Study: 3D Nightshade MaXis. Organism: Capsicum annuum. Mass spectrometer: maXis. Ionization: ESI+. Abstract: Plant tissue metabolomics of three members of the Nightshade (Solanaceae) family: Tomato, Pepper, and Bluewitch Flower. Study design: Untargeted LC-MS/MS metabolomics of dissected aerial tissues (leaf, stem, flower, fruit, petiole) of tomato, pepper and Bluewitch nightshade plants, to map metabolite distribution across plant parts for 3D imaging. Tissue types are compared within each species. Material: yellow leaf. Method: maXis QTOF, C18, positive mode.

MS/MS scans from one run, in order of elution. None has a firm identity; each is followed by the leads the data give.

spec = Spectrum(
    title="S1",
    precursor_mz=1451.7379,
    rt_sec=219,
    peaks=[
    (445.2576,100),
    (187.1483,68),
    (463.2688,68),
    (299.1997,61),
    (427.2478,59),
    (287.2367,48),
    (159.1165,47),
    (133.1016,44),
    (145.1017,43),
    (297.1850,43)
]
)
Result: Fragments with one fitting formula: 159.1165 C12H15+, 145.1017 C11H13+, 133.1016 C10H13+.

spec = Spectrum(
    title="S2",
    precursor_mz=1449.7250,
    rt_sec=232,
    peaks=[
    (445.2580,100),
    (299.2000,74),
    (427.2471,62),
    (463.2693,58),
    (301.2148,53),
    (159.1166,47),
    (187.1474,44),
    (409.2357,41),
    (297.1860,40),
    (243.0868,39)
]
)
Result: Fragments with one fitting formula: 159.1166 C12H15+.

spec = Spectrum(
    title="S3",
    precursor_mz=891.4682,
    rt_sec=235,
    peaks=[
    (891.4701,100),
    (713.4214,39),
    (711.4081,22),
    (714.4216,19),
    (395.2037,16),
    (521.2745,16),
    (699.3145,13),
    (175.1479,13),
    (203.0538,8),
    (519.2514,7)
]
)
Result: Mass differences fit C6H12O6 to 711.4081.

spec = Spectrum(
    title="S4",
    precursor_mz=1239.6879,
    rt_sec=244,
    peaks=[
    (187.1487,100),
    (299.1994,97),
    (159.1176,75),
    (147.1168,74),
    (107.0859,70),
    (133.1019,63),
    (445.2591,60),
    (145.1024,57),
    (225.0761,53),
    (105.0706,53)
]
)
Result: Fragments with one fitting formula: 159.1176 C12H15+, 147.1168 C11H15+, 145.1024 C11H13+, 133.1019 C10H13+, 107.0859 C8H11+, 105.0706 C8H9+.
